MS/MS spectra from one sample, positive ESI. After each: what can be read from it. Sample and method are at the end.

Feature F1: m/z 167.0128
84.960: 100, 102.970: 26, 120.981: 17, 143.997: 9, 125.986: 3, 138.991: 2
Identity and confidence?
Reads as inorganic or metal-containing ion. RT 7.7 min.

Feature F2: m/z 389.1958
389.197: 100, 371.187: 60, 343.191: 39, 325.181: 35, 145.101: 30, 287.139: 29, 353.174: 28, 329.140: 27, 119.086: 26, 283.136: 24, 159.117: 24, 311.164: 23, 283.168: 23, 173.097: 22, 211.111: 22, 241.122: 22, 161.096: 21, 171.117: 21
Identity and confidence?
The ion is C22H29O6+. RT 7.7 min.
Possible structures for C22H28O6 [M+H]+ (probability): Quassin, COC1=CC(C)C2CC3OC(=O)CC4C(C)=C(OC)C(=O)C(C2(C)C1=O)C34C 0.16 | COC1=CC(C)C2CC3OC(=O)C=C4C(C)C5OCOC5C(C43C)C2(C)C1=O 0.06 | other 0.78
Peaks: 119.086 = C9H11+ | 145.101 = C11H13+ | 159.117 = C12H15+ | 161.096 = C11H13O+ | 171.117 = C13H15+ | 173.097 = C12H13O+ | 211.111 = C15H15O+ (loss of C7H14O5) | 241.122 = C16H17O2+ (loss of C6H12O4) | 311.164 = C20H23O3+ (loss of C2H6O3) | 325.181 = C21H25O3+ (loss of CH2O2 + H2O) | 343.191 = C21H27O4+ (loss of CH2O2) | 389.197 = C22H29O6+ (precursor)

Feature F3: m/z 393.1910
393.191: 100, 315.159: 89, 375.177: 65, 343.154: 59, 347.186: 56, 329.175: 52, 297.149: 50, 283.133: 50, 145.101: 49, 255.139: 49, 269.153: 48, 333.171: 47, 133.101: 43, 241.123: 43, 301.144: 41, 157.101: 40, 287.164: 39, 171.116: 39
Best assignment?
Likely formula C21H28O7 ([M+H]+, ion C21H29O7+). RT 7.9 min.
Peaks: 133.101 = C10H13+ | 145.101 = C11H13+ | 157.101 = C12H13+ | 171.116 = C13H15+ | 241.123 = C16H17O2+ (loss of C5H12O5) | 255.139 = C17H19O2+ (loss of C4H10O5) | 269.153 = C18H21O2+ (loss of C3H8O5) | 283.133 = C18H19O3+ (loss of C3H10O4) | 287.164 = C18H23O3+ (loss of C3H6O4) | 297.149 = C19H21O3+ (loss of C2H8O4) | 301.144 = C18H21O4+ (loss of C3H8O3) | 315.159 = C19H23O4+ (loss of C2H6O3) | 329.175 = C20H25O4+ (loss of CH2O2 + H2O) | 333.171 = C19H25O5+ (loss of C2H4O2) | 343.154 = C20H23O5+ (loss of CH6O2) | 347.186 = C20H27O5+ (loss of CH2O2) | 393.191 = C21H29O7+ (precursor)

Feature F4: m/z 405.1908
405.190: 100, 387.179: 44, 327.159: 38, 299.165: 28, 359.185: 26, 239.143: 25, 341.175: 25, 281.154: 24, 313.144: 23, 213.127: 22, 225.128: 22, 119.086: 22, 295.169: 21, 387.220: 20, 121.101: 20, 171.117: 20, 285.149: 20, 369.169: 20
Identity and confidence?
Likely formula C22H28O7 ([M+H]+, ion C22H29O7+). RT 7.9 min.
Peaks: 119.086 = C9H11+ | 121.101 = C9H13+ | 171.117 = C13H15+ | 213.127 = C15H17O+ (loss of C7H12O6) | 225.128 = C16H17O+ (loss of C6H12O6) | 239.143 = C17H19O+ (loss of C5H10O6) | 281.154 = C19H21O2+ (loss of C3H8O5) | 285.149 = C18H21O3+ (loss of C4H8O4) | 295.169 = C20H23O2+ (loss of C2H6O5) | 299.165 = C19H23O3+ (loss of C3H6O4) | 313.144 = C19H21O4+ (loss of C3H8O3) | 327.159 = C20H23O4+ (loss of C2H6O3) | 341.175 = C21H25O4+ (loss of CH2O2 + H2O) | 359.185 = C21H27O5+ (loss of CH2O2) | 369.169 = C22H25O5+ (loss of 2 H2O) | 405.190 = C22H29O7+ (precursor)

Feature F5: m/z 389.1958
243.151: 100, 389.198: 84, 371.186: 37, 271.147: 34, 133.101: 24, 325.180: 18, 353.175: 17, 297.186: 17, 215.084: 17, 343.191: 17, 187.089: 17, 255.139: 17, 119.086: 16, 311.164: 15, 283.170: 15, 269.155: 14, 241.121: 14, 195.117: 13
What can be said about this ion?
Likely formula C22H28O6 ([M+H]+, ion C22H29O6+). RT 8.0 min.
Peaks: 119.086 = C9H11+ | 133.101 = C10H13+ | 195.117 = C15H15+ (loss of C7H14O6) | 255.139 = C17H19O2+ (loss of C5H10O4) | 283.170 = C19H23O2+ (loss of C3H6O4) | 297.186 = C20H25O2+ (loss of C2H4O4) | 311.164 = C20H23O3+ (loss of C2H6O3) | 325.180 = C21H25O3+ (loss of CH2O2 + H2O) | 343.191 = C21H27O4+ (loss of CH2O2) | 353.175 = C22H25O4+ (loss of 2 H2O) | 371.186 = C22H27O5+ (loss of H2O) | 389.198 = C22H29O6+ (precursor)

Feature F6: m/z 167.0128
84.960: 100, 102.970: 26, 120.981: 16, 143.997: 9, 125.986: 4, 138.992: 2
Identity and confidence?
Reads as inorganic or metal-containing ion. RT 8.1 min.

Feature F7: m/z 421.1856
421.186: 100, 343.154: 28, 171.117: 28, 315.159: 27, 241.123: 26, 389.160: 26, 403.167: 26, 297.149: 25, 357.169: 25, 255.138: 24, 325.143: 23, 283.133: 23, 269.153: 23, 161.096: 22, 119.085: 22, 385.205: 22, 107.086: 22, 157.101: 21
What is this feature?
Likely formula C22H28O8 ([M+H]+, ion C22H29O8+). RT 7.7 min.
Peaks: 107.086 = C8H11+ | 119.085 = C9H11+ | 157.101 = C12H13+ | 161.096 = C11H13O+ | 171.117 = C13H15+ | 241.123 = C16H17O2+ (loss of C6H12O6) | 255.138 = C17H19O2+ (loss of C5H10O6) | 269.153 = C18H21O2+ (loss of C4H8O6) | 283.133 = C18H19O3+ (loss of C4H10O5) | 297.149 = C19H21O3+ (loss of C3H8O5) | 315.159 = C19H23O4+ (loss of C3H6O4) | 325.143 = C20H21O4+ (loss of C2H8O4) | 343.154 = C20H23O5+ (loss of C2H6O3) | 357.169 = C21H25O5+ (loss of CH2O2 + H2O) | 389.160 = C21H25O7+ (loss of CH4O) | 421.186 = C22H29O8+ (precursor)

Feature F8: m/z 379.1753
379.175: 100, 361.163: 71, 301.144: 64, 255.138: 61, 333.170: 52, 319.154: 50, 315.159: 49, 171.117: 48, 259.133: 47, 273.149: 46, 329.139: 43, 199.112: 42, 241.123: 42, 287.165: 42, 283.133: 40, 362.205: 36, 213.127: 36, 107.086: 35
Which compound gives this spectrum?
Likely formula C20H26O7 ([M+H]+, ion C20H27O7+). RT 7.6 min.
Peaks: 107.086 = C8H11+ | 171.117 = C13H15+ | 199.112 = C14H15O+ (loss of C6H12O6) | 213.127 = C15H17O+ (loss of C5H10O6) | 241.123 = C16H17O2+ (loss of C4H10O5) | 255.138 = C17H19O2+ (loss of C3H8O5) | 259.133 = C16H19O3+ (loss of C4H8O4) | 273.149 = C17H21O3+ (loss of C3H6O4) | 283.133 = C18H19O3+ (loss of C2H8O4) | 287.165 = C18H23O3+ (loss of C2H4O4) | 301.144 = C18H21O4+ (loss of C2H6O3) | 315.159 = C19H23O4+ (loss of CH2O2 + H2O) | 319.154 = C18H23O5+ (loss of C2H4O2) | 329.139 = C19H21O5+ (loss of CH6O2) | 333.170 = C19H25O5+ (loss of CH2O2) | 379.175 = C20H27O7+ (precursor)

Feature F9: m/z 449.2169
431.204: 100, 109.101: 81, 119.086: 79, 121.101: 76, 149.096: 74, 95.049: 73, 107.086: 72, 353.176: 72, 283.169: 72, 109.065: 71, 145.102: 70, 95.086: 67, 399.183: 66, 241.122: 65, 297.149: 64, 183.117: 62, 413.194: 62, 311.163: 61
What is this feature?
Likely formula C24H32O8 ([M+H]+, ion C24H33O8+). RT 8.1 min.
Peaks: 95.049 = C6H7O+ | 95.086 = C7H11+ | 107.086 = C8H11+ | 109.065 = C7H9O+ | 109.101 = C8H13+ | 119.086 = C9H11+ | 121.101 = C9H13+ | 145.102 = C11H13+ | 149.096 = C10H13O+ | 183.117 = C14H15+ | 241.122 = C16H17O2+ | 283.169 = C19H23O2+ (loss of C5H10O6) | 297.149 = C19H21O3+ (loss of C5H12O5) | 353.176 = C22H25O4+ (loss of C2H8O4)

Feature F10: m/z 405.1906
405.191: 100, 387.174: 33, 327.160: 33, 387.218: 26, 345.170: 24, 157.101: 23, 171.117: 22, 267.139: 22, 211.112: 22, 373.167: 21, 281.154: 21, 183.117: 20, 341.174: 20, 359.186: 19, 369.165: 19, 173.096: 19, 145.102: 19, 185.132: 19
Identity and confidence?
Likely formula C22H28O7 ([M+H]+, ion C22H29O7+). RT 8.0 min.
Peaks: 145.102 = C11H13+ | 157.101 = C12H13+ | 171.117 = C13H15+ | 173.096 = C12H13O+ | 183.117 = C14H15+ | 185.132 = C14H17+ | 211.112 = C15H15O+ (loss of C7H14O6) | 267.139 = C18H19O2+ (loss of C4H10O5) | 281.154 = C19H21O2+ (loss of C3H8O5) | 327.160 = C20H23O4+ (loss of C2H6O3) | 341.174 = C21H25O4+ (loss of CH2O2 + H2O) | 345.170 = C20H25O5+ (loss of C2H4O2) | 359.186 = C21H27O5+ (loss of CH2O2) | 405.191 = C22H29O7+ (precursor)

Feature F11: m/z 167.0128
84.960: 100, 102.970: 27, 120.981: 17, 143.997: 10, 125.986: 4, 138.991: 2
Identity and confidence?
Reads as inorganic or metal-containing ion. RT 8.2 min.

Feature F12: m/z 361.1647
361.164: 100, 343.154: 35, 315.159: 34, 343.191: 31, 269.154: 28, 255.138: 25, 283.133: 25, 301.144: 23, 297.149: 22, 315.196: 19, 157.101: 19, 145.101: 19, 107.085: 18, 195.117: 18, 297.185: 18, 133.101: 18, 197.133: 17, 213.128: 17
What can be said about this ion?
Likely formula C20H24O6 ([M+H]+, ion C20H25O6+). RT 7.8 min.
Peaks: 107.085 = C8H11+ | 133.101 = C10H13+ | 145.101 = C11H13+ | 157.101 = C12H13+ | 195.117 = C15H15+ (loss of C5H10O6) | 197.133 = C15H17+ (loss of C5H8O6) | 213.128 = C15H17O+ (loss of C5H8O5) | 255.138 = C17H19O2+ (loss of C3H6O4) | 269.154 = C18H21O2+ (loss of C2H4O4) | 283.133 = C18H19O3+ (loss of C2H6O3) | 297.149 = C19H21O3+ (loss of CH2O2 + H2O) | 301.144 = C18H21O4+ (loss of C2H4O2) | 315.159 = C19H23O4+ (loss of CH2O2) | 343.154 = C20H23O5+ (loss of H2O) | 361.164 = C20H25O6+ (precursor)

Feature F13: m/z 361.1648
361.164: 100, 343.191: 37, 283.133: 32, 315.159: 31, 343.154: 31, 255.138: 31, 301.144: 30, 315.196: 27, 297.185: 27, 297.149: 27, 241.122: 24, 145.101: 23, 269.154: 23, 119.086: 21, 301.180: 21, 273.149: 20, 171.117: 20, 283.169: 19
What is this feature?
Likely formula C20H24O6 ([M+H]+, ion C20H25O6+). RT 8.0 min.
Peaks: 119.086 = C9H11+ | 145.101 = C11H13+ | 171.117 = C13H15+ (loss of C7H10O6) | 241.122 = C16H17O2+ (loss of C4H8O4) | 255.138 = C17H19O2+ (loss of C3H6O4) | 269.154 = C18H21O2+ (loss of C2H4O4) | 273.149 = C17H21O3+ (loss of C3H4O3) | 283.133 = C18H19O3+ (loss of C2H6O3) | 283.169 = C19H23O2+ (loss of CH2O4) | 297.149 = C19H21O3+ (loss of CH2O2 + H2O) | 301.144 = C18H21O4+ (loss of C2H4O2) | 315.159 = C19H23O4+ (loss of CH2O2) | 343.154 = C20H23O5+ (loss of H2O) | 361.164 = C20H25O6+ (precursor)

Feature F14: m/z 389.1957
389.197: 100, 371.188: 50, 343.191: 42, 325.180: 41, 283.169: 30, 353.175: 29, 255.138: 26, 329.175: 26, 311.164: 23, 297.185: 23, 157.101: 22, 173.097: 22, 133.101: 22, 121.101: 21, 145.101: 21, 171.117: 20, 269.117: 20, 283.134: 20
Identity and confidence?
The ion is C22H29O6+. RT 7.6 min.
Peaks: 121.101 = C9H13+ | 133.101 = C10H13+ | 145.101 = C11H13+ | 157.101 = C12H13+ | 171.117 = C13H15+ | 173.097 = C12H13O+ | 255.138 = C17H19O2+ (loss of C5H10O4) | 269.117 = C17H17O3+ (loss of C5H12O3) | 283.134 = C18H19O3+ (loss of C4H10O3) | 283.169 = C19H23O2+ (loss of C3H6O4) | 297.185 = C20H25O2+ (loss of C2H4O4) | 311.164 = C20H23O3+ (loss of C2H6O3) | 325.180 = C21H25O3+ (loss of CH2O2 + H2O) | 329.175 = C20H25O4+ (loss of C2H4O2) | 343.191 = C21H27O4+ (loss of CH2O2) | 353.175 = C22H25O4+ (loss of 2 H2O) | 389.197 = C22H29O6+ (precursor)

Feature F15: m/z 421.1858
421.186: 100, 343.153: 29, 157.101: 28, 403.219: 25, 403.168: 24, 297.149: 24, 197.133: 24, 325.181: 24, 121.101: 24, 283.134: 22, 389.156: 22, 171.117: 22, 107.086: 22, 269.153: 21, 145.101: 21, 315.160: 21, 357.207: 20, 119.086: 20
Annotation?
Tentative composition C22H29O8+. RT 7.9 min.
Peaks: 107.086 = C8H11+ | 119.086 = C9H11+ | 121.101 = C9H13+ | 145.101 = C11H13+ | 157.101 = C12H13+ | 171.117 = C13H15+ | 197.133 = C15H17+ | 269.153 = C18H21O2+ (loss of C4H8O6) | 283.134 = C18H19O3+ (loss of C4H10O5) | 297.149 = C19H21O3+ (loss of C3H8O5) | 315.160 = C19H23O4+ (loss of C3H6O4) | 325.181 = C21H25O3+ (loss of CH4O5) | 343.153 = C20H23O5+ (loss of C2H6O3) | 421.186 = C22H29O8+ (precursor)

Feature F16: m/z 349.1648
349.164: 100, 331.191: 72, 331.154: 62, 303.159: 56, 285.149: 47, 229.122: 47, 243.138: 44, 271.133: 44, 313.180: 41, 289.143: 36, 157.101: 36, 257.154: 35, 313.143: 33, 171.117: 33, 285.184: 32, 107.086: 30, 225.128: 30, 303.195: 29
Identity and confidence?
Likely formula C19H24O6 ([M+H]+, ion C19H25O6+). RT 7.6 min.
Peaks: 107.086 = C8H11+ | 157.101 = C12H13+ (loss of C7H12O6) | 171.117 = C13H15+ (loss of C6H10O6) | 225.128 = C16H17O+ (loss of C3H8O5) | 229.122 = C15H17O2+ (loss of C4H8O4) | 243.138 = C16H19O2+ (loss of C3H6O4) | 257.154 = C17H21O2+ (loss of C2H4O4) | 271.133 = C17H19O3+ (loss of C2H6O3) | 285.149 = C18H21O3+ (loss of CH2O2 + H2O) | 289.143 = C17H21O4+ (loss of C2H4O2) | 303.159 = C18H23O4+ (loss of CH2O2) | 313.143 = C19H21O4+ (loss of 2 H2O) | 331.154 = C19H23O5+ (loss of H2O) | 349.164 = C19H25O6+ (precursor)

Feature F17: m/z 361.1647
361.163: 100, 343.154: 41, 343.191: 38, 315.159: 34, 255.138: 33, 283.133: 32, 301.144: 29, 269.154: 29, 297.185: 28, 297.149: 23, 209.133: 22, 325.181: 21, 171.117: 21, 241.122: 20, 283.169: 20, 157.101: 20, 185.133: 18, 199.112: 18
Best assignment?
Likely formula C20H24O6 ([M+H]+, ion C20H25O6+). RT 7.7 min.
Peaks: 157.101 = C12H13+ | 171.117 = C13H15+ (loss of C7H10O6) | 185.133 = C14H17+ (loss of C6H8O6) | 199.112 = C14H15O+ (loss of C6H10O5) | 209.133 = C16H17+ (loss of C4H8O6) | 241.122 = C16H17O2+ (loss of C4H8O4) | 255.138 = C17H19O2+ (loss of C3H6O4) | 269.154 = C18H21O2+ (loss of C2H4O4) | 283.133 = C18H19O3+ (loss of C2H6O3) | 283.169 = C19H23O2+ (loss of CH2O4) | 297.149 = C19H21O3+ (loss of CH2O2 + H2O) | 301.144 = C18H21O4+ (loss of C2H4O2) | 315.159 = C19H23O4+ (loss of CH2O2) | 343.154 = C20H23O5+ (loss of H2O) | 361.163 = C20H25O6+ (precursor)

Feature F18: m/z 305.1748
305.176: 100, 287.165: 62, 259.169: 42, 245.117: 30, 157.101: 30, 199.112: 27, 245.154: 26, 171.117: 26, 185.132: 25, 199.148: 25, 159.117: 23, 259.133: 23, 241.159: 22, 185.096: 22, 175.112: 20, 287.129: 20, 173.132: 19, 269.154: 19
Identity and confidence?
The ion is C18H25O4+. RT 7.6 min.
Peaks: 157.101 = C12H13+ (loss of C6H12O4) | 159.117 = C12H15+ (loss of C6H10O4) | 171.117 = C13H15+ (loss of C5H10O4) | 173.132 = C13H17+ (loss of C5H8O4) | 175.112 = C12H15O+ (loss of C6H10O3) | 185.096 = C13H13O+ (loss of C5H12O3) | 185.132 = C14H17+ (loss of C4H8O4) | 199.112 = C14H15O+ (loss of C4H10O3) | 199.148 = C15H19+ (loss of C3H6O4) | 241.159 = C17H21O+ (loss of CH2O2 + H2O) | 245.117 = C15H17O3+ (loss of C3H8O) | 245.154 = C16H21O2+ (loss of C2H4O2) | 259.133 = C16H19O3+ (loss of C2H6O) | 259.169 = C17H23O2+ (loss of CH2O2) | 269.154 = C18H21O2+ (loss of 2 H2O) | 305.176 = C18H25O4+ (precursor)

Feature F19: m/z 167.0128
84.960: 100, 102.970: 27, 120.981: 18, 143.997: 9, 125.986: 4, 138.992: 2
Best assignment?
Reads as inorganic or metal-containing ion. RT 7.8 min.

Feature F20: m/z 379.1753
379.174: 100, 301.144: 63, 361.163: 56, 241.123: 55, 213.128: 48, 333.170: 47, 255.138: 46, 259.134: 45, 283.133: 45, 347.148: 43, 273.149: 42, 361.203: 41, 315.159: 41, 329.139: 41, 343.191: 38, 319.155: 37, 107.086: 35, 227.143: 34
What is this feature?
Likely formula C20H26O7 ([M+H]+, ion C20H27O7+). RT 7.8 min.
Peaks: 107.086 = C8H11+ | 213.128 = C15H17O+ (loss of C5H10O6) | 227.143 = C16H19O+ (loss of C4H8O6) | 241.123 = C16H17O2+ (loss of C4H10O5) | 255.138 = C17H19O2+ (loss of C3H8O5) | 259.134 = C16H19O3+ (loss of C4H8O4) | 273.149 = C17H21O3+ (loss of C3H6O4) | 283.133 = C18H19O3+ (loss of C2H8O4) | 301.144 = C18H21O4+ (loss of C2H6O3) | 315.159 = C19H23O4+ (loss of CH2O2 + H2O) | 319.155 = C18H23O5+ (loss of C2H4O2) | 329.139 = C19H21O5+ (loss of CH6O2) | 333.170 = C19H25O5+ (loss of CH2O2) | 347.148 = C19H23O6+ (loss of CH4O) | 379.174 = C20H27O7+ (precursor)

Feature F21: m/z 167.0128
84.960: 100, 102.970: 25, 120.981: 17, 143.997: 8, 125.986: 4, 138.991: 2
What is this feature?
Reads as inorganic or metal-containing ion. RT 8.0 min.

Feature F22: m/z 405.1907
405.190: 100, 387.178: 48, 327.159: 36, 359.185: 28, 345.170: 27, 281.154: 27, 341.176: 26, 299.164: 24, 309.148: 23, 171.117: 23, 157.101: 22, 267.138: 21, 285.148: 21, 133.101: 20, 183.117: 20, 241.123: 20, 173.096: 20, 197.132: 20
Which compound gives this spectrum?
Likely formula C22H28O7 ([M+H]+, ion C22H29O7+). RT 7.7 min.
Peaks: 133.101 = C10H13+ | 157.101 = C12H13+ | 171.117 = C13H15+ | 173.096 = C12H13O+ | 183.117 = C14H15+ | 197.132 = C15H17+ | 241.123 = C16H17O2+ (loss of C6H12O5) | 267.138 = C18H19O2+ (loss of C4H10O5) | 281.154 = C19H21O2+ (loss of C3H8O5) | 285.148 = C18H21O3+ (loss of C4H8O4) | 299.164 = C19H23O3+ (loss of C3H6O4) | 309.148 = C20H21O3+ (loss of C2H8O4) | 327.159 = C20H23O4+ (loss of C2H6O3) | 341.176 = C21H25O4+ (loss of CH2O2 + H2O) | 345.170 = C20H25O5+ (loss of C2H4O2) | 359.185 = C21H27O5+ (loss of CH2O2) | 405.190 = C22H29O7+ (precursor)

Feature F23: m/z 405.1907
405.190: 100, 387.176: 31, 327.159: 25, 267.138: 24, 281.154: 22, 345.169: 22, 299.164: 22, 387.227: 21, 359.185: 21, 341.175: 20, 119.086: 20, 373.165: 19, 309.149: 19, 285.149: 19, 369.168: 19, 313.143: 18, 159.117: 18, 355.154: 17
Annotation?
Likely formula C22H28O7 ([M+H]+, ion C22H29O7+). RT 8.1 min.
Peaks: 119.086 = C9H11+ | 159.117 = C12H15+ | 267.138 = C18H19O2+ (loss of C4H10O5) | 281.154 = C19H21O2+ (loss of C3H8O5) | 285.149 = C18H21O3+ (loss of C4H8O4) | 299.164 = C19H23O3+ (loss of C3H6O4) | 309.149 = C20H21O3+ (loss of C2H8O4) | 313.143 = C19H21O4+ (loss of C3H8O3) | 327.159 = C20H23O4+ (loss of C2H6O3) | 341.175 = C21H25O4+ (loss of CH2O2 + H2O) | 345.169 = C20H25O5+ (loss of C2H4O2) | 355.154 = C21H23O5+ (loss of CH6O2) | 359.185 = C21H27O5+ (loss of CH2O2) | 373.165 = C21H25O6+ (loss of CH4O) | 405.190 = C22H29O7+ (precursor)

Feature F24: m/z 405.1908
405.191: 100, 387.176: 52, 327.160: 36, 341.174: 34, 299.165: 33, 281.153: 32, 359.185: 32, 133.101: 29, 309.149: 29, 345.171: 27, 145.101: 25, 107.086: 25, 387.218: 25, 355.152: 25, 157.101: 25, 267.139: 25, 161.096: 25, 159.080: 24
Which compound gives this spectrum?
Likely formula C22H28O7 ([M+H]+, ion C22H29O7+). Likely class: Prenol lipids. RT 7.8 min.
Peaks: 107.086 = C8H11+ | 133.101 = C10H13+ | 145.101 = C11H13+ | 157.101 = C12H13+ | 159.080 = C11H11O+ | 161.096 = C11H13O+ | 267.139 = C18H19O2+ (loss of C4H10O5) | 281.153 = C19H21O2+ (loss of C3H8O5) | 299.165 = C19H23O3+ (loss of C3H6O4) | 309.149 = C20H21O3+ (loss of C2H8O4) | 327.160 = C20H23O4+ (loss of C2H6O3) | 341.174 = C21H25O4+ (loss of CH2O2 + H2O) | 345.171 = C20H25O5+ (loss of C2H4O2) | 359.185 = C21H27O5+ (loss of CH2O2) | 405.191 = C22H29O7+ (precursor)

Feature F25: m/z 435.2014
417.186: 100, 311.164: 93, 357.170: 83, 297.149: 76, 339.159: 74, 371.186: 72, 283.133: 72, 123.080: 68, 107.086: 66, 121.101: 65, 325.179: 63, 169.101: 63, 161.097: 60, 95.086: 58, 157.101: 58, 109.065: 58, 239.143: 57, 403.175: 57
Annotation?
Tentative composition C23H31O8+. RT 7.6 min.
Peaks: 95.086 = C7H11+ | 107.086 = C8H11+ | 109.065 = C7H9O+ | 121.101 = C9H13+ | 123.080 = C8H11O+ | 157.101 = C12H13+ | 161.097 = C11H13O+ | 169.101 = C13H13+ | 239.143 = C17H19O+ (loss of C6H12O7) | 283.133 = C18H19O3+ (loss of C5H12O5) | 297.149 = C19H21O3+ (loss of C4H10O5) | 311.164 = C20H23O3+ (loss of C3H8O5) | 325.179 = C21H25O3+ (loss of C2H6O5) | 339.159 = C21H23O4+ (loss of C2H8O4) | 357.170 = C21H25O5+ (loss of C2H6O3) | 371.186 = C22H27O5+ (loss of CH2O2 + H2O) | 403.175 = C22H27O7+ (loss of CH4O)

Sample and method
Source given for the study: environmental samples
Instrument: Q Exactive
Method: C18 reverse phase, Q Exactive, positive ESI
Material: dissolved organic matter from seawater (PPL extract)
Extract: solid phase extraction (PPL), methanol
Project: Lab ETNP 2017 and 2018
